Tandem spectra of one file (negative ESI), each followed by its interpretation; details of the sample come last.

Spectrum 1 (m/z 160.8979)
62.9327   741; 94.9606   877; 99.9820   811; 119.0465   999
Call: Reads as inorganic or metal-containing ion. (p = 0.65) The spectrum may be mixed. Elutes at 32.7 min. Collision energy 53.

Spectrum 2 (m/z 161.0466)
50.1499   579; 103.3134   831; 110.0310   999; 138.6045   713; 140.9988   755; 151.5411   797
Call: Best ion formula, uncertain: C7H5N4O-. A better scan would help confirm this. Some main peaks are unassigned, so the spectrum may be mixed. The spectrum may be mixed. Elutes at 32.3 min. Collision energy 53.

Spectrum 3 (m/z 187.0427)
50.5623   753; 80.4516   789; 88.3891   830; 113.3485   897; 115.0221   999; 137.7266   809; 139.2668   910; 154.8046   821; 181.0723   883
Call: Best ion formula, uncertain: C8H11O3S-. A better scan would help confirm this. Some main peaks are unassigned, so the spectrum may be mixed. Elutes at 31.8 min. Collision energy 53.

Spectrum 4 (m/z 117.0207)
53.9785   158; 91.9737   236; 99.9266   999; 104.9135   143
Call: Reads as inorganic or metal-containing ion. (p = 0.65) The spectrum may be mixed. Elutes at 32.3 min. Collision energy 53.

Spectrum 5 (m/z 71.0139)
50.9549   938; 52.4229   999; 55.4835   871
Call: Best ion formula, uncertain: C3H3O2-. Another ion of the same compound would help confirm this. Some main peaks are unassigned, so the spectrum may be mixed. Elutes at 32.8 min. Collision energy 53.

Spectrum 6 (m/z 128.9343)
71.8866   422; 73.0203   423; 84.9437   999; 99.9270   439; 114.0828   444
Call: Reads as inorganic or metal-containing ion. (p = 0.65). Elutes at 32.3 min. Collision energy 53.

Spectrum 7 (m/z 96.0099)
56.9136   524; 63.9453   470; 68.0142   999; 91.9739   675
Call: Reads as inorganic or metal-containing ion. (p = 0.65). Elutes at 32.4 min. Collision energy 53.

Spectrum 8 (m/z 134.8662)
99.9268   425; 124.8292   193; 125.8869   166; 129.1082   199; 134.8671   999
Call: Reads as inorganic or metal-containing ion. (p = 0.65) The spectrum may be mixed. Elutes at 32.8 min. Collision energy 53.

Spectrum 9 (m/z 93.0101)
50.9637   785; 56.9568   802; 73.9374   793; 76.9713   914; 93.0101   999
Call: Reads as inorganic or metal-containing ion. (p = 0.65) The spectrum may be mixed. Elutes at 32.3 min. Collision energy 53.

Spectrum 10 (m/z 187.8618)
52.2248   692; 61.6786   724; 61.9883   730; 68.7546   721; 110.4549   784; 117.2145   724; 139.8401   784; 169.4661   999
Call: Reads as inorganic or metal-containing ion. A better scan would help confirm this. (p = 0.78). Elutes at 32.5 min. Collision energy 53.

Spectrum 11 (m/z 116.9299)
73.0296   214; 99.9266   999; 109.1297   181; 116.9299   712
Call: Reads as inorganic or metal-containing ion. A better scan would help confirm this. (p = 0.78) The spectrum may be mixed. Elutes at 32.5 min. Collision energy 53.

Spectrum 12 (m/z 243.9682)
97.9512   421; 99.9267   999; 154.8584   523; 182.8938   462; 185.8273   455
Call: Reads as inorganic or metal-containing ion. (p = 0.65). Elutes at 31.8 min. Collision energy 53.

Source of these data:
Organism or sample type: Rattus norvegicus
Acquired on: Thermo Q Exactive Orbitrap
Preparation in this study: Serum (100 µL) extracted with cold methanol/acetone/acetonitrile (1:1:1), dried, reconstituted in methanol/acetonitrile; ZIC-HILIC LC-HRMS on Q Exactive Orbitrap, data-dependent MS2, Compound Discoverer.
Treatment: fluoxetine
Time: 3 weeks treatment
Material: serum
Health: control (group housed)
Dose: 15 mg/kg/day
Study: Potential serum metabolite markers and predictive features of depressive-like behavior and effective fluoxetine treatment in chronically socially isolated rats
